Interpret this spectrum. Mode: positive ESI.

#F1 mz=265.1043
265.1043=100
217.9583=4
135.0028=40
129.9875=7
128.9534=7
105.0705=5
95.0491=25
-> Tentative composition C12H18NaO5+. Another ion of the same compound would help confirm this. Elutes at 4.9 min.
